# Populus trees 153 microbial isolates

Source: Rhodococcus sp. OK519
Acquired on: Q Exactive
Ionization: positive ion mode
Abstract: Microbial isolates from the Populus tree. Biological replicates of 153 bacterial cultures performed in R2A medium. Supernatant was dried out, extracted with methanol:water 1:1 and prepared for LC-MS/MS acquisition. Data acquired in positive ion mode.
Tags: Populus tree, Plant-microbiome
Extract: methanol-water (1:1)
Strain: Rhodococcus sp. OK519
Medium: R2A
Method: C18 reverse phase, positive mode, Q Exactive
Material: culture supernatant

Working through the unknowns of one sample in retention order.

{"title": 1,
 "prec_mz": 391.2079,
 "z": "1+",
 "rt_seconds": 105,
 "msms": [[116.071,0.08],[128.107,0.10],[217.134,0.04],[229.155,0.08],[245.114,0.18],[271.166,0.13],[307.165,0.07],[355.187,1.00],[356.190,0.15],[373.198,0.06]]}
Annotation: Ion C17H31N2O8+, likely [M+H]+ of C17H30N2O8; structure open. Likely class: Carboxylic acids and derivatives. A better scan would help confirm this.
Structure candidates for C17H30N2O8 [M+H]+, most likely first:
  10% CC(C)CC(NC(=O)C1CCCN1CC(=O)C(O)C(O)C(O)CO)C(=O)O (in silico)
  90% none of these
Peaks:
  116.071 C5H10NO2+
  128.107 C7H14NO+
  229.155 C11H21N2O3+ loss of C6H10O5
  245.114 C10H17N2O5+ loss of C7H14O3
  271.166 C13H23N2O4+ loss of C4H8O4
  307.165 C16H23N2O4+ loss of CH8O4
  355.187 C17H27N2O6+ loss of 2 H2O
  373.198 C17H29N2O7+ loss of H2O

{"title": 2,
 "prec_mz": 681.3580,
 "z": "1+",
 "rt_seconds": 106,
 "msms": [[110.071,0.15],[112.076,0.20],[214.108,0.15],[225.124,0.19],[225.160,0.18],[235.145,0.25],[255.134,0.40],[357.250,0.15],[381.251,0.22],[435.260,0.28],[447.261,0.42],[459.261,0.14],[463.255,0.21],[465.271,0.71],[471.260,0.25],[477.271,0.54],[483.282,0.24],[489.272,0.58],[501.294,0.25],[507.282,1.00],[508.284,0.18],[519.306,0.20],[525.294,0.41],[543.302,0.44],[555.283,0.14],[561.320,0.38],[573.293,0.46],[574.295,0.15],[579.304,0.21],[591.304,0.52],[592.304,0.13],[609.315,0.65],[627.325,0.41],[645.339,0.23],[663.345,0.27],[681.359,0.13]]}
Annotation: Ion formula probably C30H49N8O10+. A better scan would help confirm this.
Peaks:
  110.071 C5H8N3+
  112.076 C6H10NO+
  214.108 C10H16NO4+
  225.124 C11H17N2O3+
  225.160 C12H21N2O2+
  235.145 C13H19N2O2+
  255.134 C12H19N2O4+
  357.250 C17H33N4O4+
  489.272 C25H37N4O6+ loss of C5H12N4O4
  501.294 C24H37N8O4+ loss of C6H12O6
  507.282 C25H39N4O7+ loss of C5H10N4O3
  543.302 C25H43N4O9+ loss of C5H6N4O
  627.325 C30H43N8O7+ loss of 3 H2O
  645.339 C30H45N8O8+ loss of 2 H2O
  663.345 C30H47N8O9+ loss of H2O
  681.359 C30H49N8O10+ (precursor)

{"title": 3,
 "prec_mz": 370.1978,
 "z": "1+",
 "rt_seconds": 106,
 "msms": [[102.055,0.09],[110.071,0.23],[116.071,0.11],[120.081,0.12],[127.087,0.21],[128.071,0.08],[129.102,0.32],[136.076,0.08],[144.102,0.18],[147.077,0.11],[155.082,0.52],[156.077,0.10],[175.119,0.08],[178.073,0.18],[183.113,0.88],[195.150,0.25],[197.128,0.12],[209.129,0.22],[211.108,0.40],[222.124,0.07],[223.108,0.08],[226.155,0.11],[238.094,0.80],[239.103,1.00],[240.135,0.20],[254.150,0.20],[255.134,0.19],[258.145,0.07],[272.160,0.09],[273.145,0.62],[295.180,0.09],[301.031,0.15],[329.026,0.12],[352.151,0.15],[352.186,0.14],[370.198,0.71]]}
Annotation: Ion C17H28N3O6+, likely [M+H]+ of C17H27N3O6; structure open.
Peaks:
  102.055 C4H8NO2+
  110.071 C5H8N3+
  116.071 C5H10NO2+
  127.087 C6H11N2O+
  128.071 C6H10NO2+
  129.102 C6H13N2O+
  136.076 C8H10NO+
  144.102 C7H14NO2+
  147.077 C5H11N2O3+
  155.082 C7H11N2O2+
  156.077 C6H10N3O2+
  183.113 C9H15N2O2+ loss of C8H13NO4
  195.150 C11H19N2O+ loss of C6H9NO5
  197.128 C10H17N2O2+ loss of C7H11NO4
  209.129 C11H17N2O2+ loss of C6H11NO4
  211.108 C10H15N2O3+ loss of C7H13NO3
  222.124 C11H16N3O2+ loss of C6H12O4
  223.108 C11H15N2O3+ loss of C6H13NO3
  226.155 C11H20N3O2+ loss of C6H8O4
  239.103 C11H15N2O4+ loss of C6H13NO2
  240.135 C11H18N3O3+ loss of C6H10O3
  254.150 C12H20N3O3+ loss of C5H8O3
  255.134 C12H19N2O4+ loss of C5H9NO2
  258.145 C11H20N3O4+ loss of C6H8O2
  272.160 C12H22N3O4+ loss of C5H6O2
  273.145 C12H21N2O5+ loss of C5H7NO
  352.186 C17H26N3O5+ loss of H2O
  370.198 C17H28N3O6+ (precursor)

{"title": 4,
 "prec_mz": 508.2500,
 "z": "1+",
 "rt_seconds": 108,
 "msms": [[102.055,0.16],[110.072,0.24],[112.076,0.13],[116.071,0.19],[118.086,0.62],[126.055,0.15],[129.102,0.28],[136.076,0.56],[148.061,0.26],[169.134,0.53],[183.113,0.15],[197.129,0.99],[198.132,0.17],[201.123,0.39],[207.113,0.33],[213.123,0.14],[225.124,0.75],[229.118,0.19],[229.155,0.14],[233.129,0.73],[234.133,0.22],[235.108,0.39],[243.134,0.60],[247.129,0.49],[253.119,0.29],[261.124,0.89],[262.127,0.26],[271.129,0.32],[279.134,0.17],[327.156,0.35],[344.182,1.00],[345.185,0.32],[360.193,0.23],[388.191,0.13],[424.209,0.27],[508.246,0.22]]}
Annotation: By mass alone: 169.134 C9H17N2O+, 148.061 C5H10NO4+, 136.076 C8H10NO+, 129.102 C6H13N2O+, 126.055 C6H8NO2+, 118.086 C5H12NO2+, 116.071 C5H10NO2+, 112.076 C6H10NO+, 110.072 C5H8N3+, 102.055 C4H8NO2+. Candidate ion formulas, none certain: C21H38N3O11+ (score 0.21, explains 96%).

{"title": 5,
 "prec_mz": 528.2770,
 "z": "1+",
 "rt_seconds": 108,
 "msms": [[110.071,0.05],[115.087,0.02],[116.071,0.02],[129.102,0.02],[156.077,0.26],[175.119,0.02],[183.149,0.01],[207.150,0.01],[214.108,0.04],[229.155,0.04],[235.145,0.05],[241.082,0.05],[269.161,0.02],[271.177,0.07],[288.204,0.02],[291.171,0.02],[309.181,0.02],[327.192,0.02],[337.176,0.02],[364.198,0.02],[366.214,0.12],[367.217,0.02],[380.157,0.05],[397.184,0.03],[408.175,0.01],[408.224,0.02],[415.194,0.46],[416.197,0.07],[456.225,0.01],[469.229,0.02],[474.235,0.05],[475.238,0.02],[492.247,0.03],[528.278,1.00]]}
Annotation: Ion formula probably C22H38N7O8+. A better scan would help confirm this.
Peaks:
  110.071 C5H8N3+
  156.077 C6H10N3O2+
  175.119 C6H15N4O2+
  214.108 C10H16NO4+
  229.155 C11H21N2O3+
  235.145 C13H19N2O2+
  241.082 C10H13N2O5+
  271.177 C12H23N4O3+
  288.204 C12H26N5O3+
  309.181 C16H25N2O4+
  327.192 C16H27N2O5+
  366.214 C17H28N5O4+ loss of C5H10N2O4
  380.157 C16H22N5O6+ loss of C6H16N2O2
  397.184 C16H25N6O6+ loss of C6H13NO2
  415.194 C16H27N6O7+ loss of C6H11NO
  528.278 C22H38N7O8+ (precursor)

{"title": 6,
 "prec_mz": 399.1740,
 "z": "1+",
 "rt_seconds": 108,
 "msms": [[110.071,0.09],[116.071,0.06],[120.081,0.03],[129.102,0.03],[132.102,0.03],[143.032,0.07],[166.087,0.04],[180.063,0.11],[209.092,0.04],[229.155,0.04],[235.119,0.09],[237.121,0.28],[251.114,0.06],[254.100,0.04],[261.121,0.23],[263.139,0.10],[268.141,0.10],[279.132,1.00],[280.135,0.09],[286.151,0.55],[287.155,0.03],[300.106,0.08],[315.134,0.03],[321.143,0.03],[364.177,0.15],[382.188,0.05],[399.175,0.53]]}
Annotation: Ion C16H28N2NaO8+, likely [M+Na]+ of C16H28N2O8; structure open.
Peaks:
  116.071 C5H10NO2+
  143.032 C4H8NaO4+
  180.063 C7H11NNaO3+
  237.121 C10H18N2NaO3+ loss of C6H10O5
  261.121 C12H18N2NaO3+ loss of C4H10O5
  263.139 C14H19N2O3+ loss of C2H9NaO5
  279.132 C12H20N2NaO4+ loss of C4H8O4
  300.106 C11H19NNaO7+ loss of C5H9NO
  399.175 C16H28N2NaO8+ (precursor)

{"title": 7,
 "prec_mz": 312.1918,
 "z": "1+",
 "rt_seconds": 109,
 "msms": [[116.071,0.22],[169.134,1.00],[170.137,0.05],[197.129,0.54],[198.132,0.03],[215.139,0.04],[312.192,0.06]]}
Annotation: Tentatively Pro-Val-Pro, CC(C)C(NC(=O)C1CCCN1)C(=O)N1CCCC1C(=O)O or a related isomer (C15H25N3O4, [M+H]+).
Structure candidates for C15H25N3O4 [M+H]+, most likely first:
  30% Pro-Val-Pro, CC(C)C(NC(=O)C1CCCN1)C(=O)N1CCCC1C(=O)O
  11% Val-pro-pro, CC(C)C(N)C(=O)N1CCCC1C(=O)N1CCCC1C(=O)O
  59% none of these
Peaks:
  116.071 C5H10NO2+ loss of C10H16N2O2
  169.134 C9H17N2O+ loss of C6H9NO3
  197.129 C10H17N2O2+ loss of C5H9NO2
  215.139 C10H19N2O3+ loss of C5H7NO
  312.192 C15H26N3O4+ (precursor)

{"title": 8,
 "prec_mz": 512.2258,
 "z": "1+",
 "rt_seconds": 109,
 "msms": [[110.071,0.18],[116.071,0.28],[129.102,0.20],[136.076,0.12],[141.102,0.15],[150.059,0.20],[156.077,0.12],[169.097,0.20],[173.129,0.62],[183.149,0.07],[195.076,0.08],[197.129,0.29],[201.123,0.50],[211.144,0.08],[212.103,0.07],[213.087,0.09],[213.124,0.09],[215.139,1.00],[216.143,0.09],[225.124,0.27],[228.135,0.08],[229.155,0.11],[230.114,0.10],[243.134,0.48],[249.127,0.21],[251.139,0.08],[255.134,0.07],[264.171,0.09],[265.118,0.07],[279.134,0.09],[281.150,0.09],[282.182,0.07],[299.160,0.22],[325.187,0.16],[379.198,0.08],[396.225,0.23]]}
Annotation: Ion C20H38N3O10S+, likely [M+H]+ of C20H37N3O10S; structure open.
Peaks:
  110.071 C5H8N3+
  116.071 C5H10NO2+
  129.102 C6H13N2O+
  136.076 C8H10NO+
  141.102 C7H13N2O+
  150.059 C5H12NO2S+
  156.077 C6H10N3O2+
  169.097 C8H13N2O2+
  173.129 C8H17N2O2+
  183.149 C10H19N2O+
  195.076 C9H11N2O3+
  197.129 C10H17N2O2+
  201.123 C9H17N2O3+
  211.144 C11H19N2O2+
  212.103 C9H14N3O3+
  213.087 C9H13N2O4+
  213.124 C10H17N2O3+
  215.139 C10H19N2O3+
  225.124 C11H17N2O3+
  228.135 C10H18N3O3+
  229.155 C11H21N2O3+
  230.114 C9H16N3O4+
  243.134 C11H19N2O4+
  251.139 C13H19N2O3+
  255.134 C12H19N2O4+
  264.171 C14H22N3O2+
  265.118 C13H17N2O4+
  279.134 C14H19N2O4+
  281.150 C14H21N2O4+
  282.182 C14H24N3O3+
  299.160 C14H23N2O5+
  325.187 C14H29O8+ loss of C6H9N3O2S
  379.198 C17H31O9+ loss of C3H7N3OS
  396.225 C17H34NO9+ loss of C3H4N2OS

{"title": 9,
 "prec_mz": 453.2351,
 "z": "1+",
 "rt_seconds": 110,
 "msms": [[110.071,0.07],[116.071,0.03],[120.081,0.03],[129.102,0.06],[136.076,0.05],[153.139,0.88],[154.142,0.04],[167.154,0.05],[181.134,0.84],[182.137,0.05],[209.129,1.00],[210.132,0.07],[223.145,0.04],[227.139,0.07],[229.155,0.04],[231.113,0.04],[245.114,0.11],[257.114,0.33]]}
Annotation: Ion C21H33N4O7+, likely [M+H]+ of C21H32N4O7; structure open.
Peaks:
  110.071 C5H8N3+
  129.102 C6H13N2O+
  136.076 C8H10NO+
  153.139 C9H17N2+
  167.154 C10H19N2+
  181.134 C10H17N2O+
  209.129 C11H17N2O2+
  227.139 C11H19N2O3+
  229.155 C11H21N2O3+
  245.114 C10H17N2O5+
  257.114 C11H17N2O5+ loss of C10H16N2O2

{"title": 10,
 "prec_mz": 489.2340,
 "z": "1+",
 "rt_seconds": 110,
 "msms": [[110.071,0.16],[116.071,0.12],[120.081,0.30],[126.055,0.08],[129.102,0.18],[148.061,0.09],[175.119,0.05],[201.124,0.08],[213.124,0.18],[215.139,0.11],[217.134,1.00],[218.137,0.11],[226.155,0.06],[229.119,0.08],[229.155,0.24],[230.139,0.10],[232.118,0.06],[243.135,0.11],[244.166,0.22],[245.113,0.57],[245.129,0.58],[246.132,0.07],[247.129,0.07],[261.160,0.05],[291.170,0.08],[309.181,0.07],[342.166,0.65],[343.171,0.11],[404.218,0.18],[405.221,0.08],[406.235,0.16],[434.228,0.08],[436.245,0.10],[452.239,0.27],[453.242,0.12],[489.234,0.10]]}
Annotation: Ion formula probably C24H33N4O7+.
Peaks:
  110.071 C5H8N3+
  116.071 C5H10NO2+
  126.055 C6H8NO2+
  129.102 C6H13N2O+
  148.061 C5H10NO4+
  175.119 C6H15N4O2+
  201.124 C9H17N2O3+
  213.124 C10H17N2O3+
  215.139 C10H19N2O3+
  217.134 C13H17N2O+
  226.155 C11H20N3O2+
  229.119 C10H17N2O4+
  229.155 C11H21N2O3+
  230.139 C11H20NO4+
  232.118 C10H18NO5+
  243.135 C11H19N2O4+
  244.166 C11H22N3O3+
  245.113 C10H17N2O5+
  245.129 C14H17N2O2+
  247.129 C10H19N2O5+
  261.160 C15H21N2O2+
  291.170 C16H23N2O3+ loss of C8H10N2O4
  309.181 C16H25N2O4+ loss of C8H8N2O3
  342.166 C15H24N3O6+ loss of C9H9NO
  404.218 C21H30N3O5+ loss of C3H3NO2
  406.235 C21H32N3O5+ loss of C3HNO2
  434.228 C22H32N3O6+ loss of C2HNO
  489.234 C24H33N4O7+ (precursor)

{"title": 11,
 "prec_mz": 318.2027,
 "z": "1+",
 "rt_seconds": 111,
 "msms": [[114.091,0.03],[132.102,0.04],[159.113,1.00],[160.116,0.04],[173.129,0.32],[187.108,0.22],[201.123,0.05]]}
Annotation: Ion C14H28N3O5+, likely [M+H]+ of C14H27N3O5; structure open.
Structure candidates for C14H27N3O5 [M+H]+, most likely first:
  25% Ser-Val-Leu, CC(C)CC(NC(=O)C(NC(=O)C(N)CO)C(C)C)C(=O)O
  12% Ser-Val-Ile, CCC(C)C(NC(=O)C(NC(=O)C(N)CO)C(C)C)C(=O)O
  63% none of these
Peaks:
  132.102 C6H14NO2+ loss of C8H14N2O3
  159.113 C7H15N2O2+ loss of C7H13NO3
  173.129 C8H17N2O2+ loss of C6H11NO3
  187.108 C8H15N2O3+ loss of C6H13NO2
  201.123 C9H17N2O3+ loss of C5H11NO2

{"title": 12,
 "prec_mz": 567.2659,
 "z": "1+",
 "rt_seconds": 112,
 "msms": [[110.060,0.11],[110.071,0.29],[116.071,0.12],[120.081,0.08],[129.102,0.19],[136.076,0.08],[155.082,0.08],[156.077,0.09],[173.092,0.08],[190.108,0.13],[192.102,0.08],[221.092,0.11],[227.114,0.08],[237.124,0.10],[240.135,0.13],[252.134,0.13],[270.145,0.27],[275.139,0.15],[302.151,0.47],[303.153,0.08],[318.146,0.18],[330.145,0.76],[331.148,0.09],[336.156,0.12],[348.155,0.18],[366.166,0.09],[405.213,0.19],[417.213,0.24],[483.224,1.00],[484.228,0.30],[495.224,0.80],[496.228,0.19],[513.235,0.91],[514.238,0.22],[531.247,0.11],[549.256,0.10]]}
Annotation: Precursor loses 2 H2O to 531.247, 3 H2O to 513.235, C6H10O5 to 405.213. By mass alone: 173.092 C7H13N2O3+, 156.077 C6H10N3O2+, 155.082 C7H11N2O2+, 136.076 C8H10NO+, 129.102 C6H13N2O+, 116.071 C5H10NO2+, 110.071 C5H8N3+, 110.060 C6H8NO+. Candidate ion formulas, none certain: C26H39N4O10+ (score 0.15, explains 100%).

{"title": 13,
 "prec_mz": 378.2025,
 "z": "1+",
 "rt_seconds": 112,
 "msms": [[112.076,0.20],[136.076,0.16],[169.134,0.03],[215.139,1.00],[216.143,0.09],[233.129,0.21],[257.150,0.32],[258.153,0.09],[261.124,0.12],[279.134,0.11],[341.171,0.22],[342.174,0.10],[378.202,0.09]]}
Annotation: Tentatively Tyr-Pro-Val, CC(C)C(NC(=O)C1CCCN1C(=O)C(N)Cc1ccc(O)cc1)C(=O)O or a related isomer (C19H27N3O5, [M+H]+).
Structure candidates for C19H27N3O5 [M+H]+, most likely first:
  14% Tyr-Pro-Val, CC(C)C(NC(=O)C1CCCN1C(=O)C(N)Cc1ccc(O)cc1)C(=O)O
  86% none of these
Peaks:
  112.076 C6H10NO+
  136.076 C8H10NO+
  215.139 C10H19N2O3+ loss of C9H9NO2
  233.129 C13H17N2O2+ loss of C6H11NO3
  257.150 C12H21N2O4+ loss of C7H7NO
  261.124 C14H17N2O3+ loss of C5H11NO2
  279.134 C14H19N2O4+ loss of C5H9NO
  378.202 C19H28N3O5+ (precursor)

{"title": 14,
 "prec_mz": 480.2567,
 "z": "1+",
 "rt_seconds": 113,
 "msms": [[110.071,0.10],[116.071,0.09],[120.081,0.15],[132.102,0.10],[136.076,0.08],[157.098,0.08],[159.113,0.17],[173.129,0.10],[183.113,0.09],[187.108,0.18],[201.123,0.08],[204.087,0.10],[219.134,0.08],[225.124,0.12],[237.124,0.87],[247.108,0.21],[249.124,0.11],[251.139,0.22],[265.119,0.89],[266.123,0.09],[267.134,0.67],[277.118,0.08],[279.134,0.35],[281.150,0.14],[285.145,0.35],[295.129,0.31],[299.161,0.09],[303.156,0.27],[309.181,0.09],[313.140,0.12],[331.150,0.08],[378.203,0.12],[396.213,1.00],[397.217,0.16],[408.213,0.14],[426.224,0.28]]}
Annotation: Precursor loses 3 H2O to 426.224. By mass alone: 173.129 C8H17N2O2+, 159.113 C7H15N2O2+, 157.098 C7H13N2O2+, 136.076 C8H10NO+, 132.102 C6H14NO2+, 116.071 C5H10NO2+, 110.071 C5H8N3+.

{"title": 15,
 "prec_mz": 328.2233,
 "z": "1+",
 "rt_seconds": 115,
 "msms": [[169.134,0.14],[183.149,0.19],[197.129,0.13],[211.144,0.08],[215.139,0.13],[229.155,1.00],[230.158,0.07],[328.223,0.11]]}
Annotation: Tentatively Diprotin B, CC(C)CC(NC(=O)C1CCCN1C(=O)C(N)C(C)C)C(=O)O or a related isomer (C16H29N3O4, [M+H]+). Likely class: Carboxylic acids and derivatives.
Structure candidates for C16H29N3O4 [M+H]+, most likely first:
  40% Diprotin B, CC(C)CC(NC(=O)C1CCCN1C(=O)C(N)C(C)C)C(=O)O
  31% CCC(C)C(NC(=O)C1CCCN1C(=O)C(N)C(C)C)C(=O)O
  29% none of these
Peaks:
  169.134 C9H17N2O+ loss of C7H13NO3
  183.149 C10H19N2O+ loss of C6H11NO3
  197.129 C10H17N2O2+ loss of C6H13NO2
  211.144 C11H19N2O2+ loss of C5H11NO2
  215.139 C10H19N2O3+ loss of C6H11NO
  229.155 C11H21N2O3+ loss of C5H9NO
  328.223 C16H30N3O4+ (precursor)

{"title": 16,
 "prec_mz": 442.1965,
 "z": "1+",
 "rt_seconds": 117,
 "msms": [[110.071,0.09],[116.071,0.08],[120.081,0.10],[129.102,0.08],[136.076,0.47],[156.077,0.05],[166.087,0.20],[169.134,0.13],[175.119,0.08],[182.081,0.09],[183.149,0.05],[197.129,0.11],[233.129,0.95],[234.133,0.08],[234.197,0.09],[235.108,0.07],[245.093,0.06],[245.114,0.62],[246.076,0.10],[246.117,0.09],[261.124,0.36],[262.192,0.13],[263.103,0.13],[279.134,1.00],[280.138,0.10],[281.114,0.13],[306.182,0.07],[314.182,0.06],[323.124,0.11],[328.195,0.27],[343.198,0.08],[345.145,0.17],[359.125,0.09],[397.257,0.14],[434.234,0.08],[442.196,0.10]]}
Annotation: Tentatively Pro-Tyr-Tyr, O=C(O)C(Cc1ccc(O)cc1)NC(=O)C(Cc1ccc(O)cc1)NC(=O)C1CCCN1 or a related isomer (C23H27N3O6, [M+H]+).
Structure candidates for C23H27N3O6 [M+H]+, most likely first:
  38% Pro-Tyr-Tyr, O=C(O)C(Cc1ccc(O)cc1)NC(=O)C(Cc1ccc(O)cc1)NC(=O)C1CCCN1
  62% none of these
Peaks:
  110.071 C5H8N3+
  116.071 C5H10NO2+
  129.102 C6H13N2O+
  136.076 C8H10NO+
  156.077 C6H10N3O2+
  166.087 C9H12NO2+
  169.134 C9H17N2O+
  182.081 C9H12NO3+
  183.149 C10H19N2O+
  197.129 C10H17N2O2+
  233.129 C13H17N2O2+
  235.108 C12H15N2O3+
  245.093 C13H13N2O3+ loss of C10H15NO3
  245.114 C10H17N2O5+ loss of C13H11NO
  246.076 C13H12NO4+ loss of C10H16N2O2
  261.124 C14H17N2O3+ loss of C9H11NO3
  262.192 C15H24N3O+ loss of C8H4O5
  263.103 C13H15N2O4+ loss of C10H13NO2
  279.134 C14H19N2O4+ loss of C9H9NO2
  281.114 C13H17N2O5+ loss of C10H11NO
  306.182 C16H24N3O3+ loss of C7H4O3
  323.124 C15H19N2O6+ loss of C8H9N
  345.145 C18H21N2O5+ loss of C5H7NO
  359.125 C18H19N2O6+ loss of C5H9N
  442.196 C23H28N3O6+ (precursor)
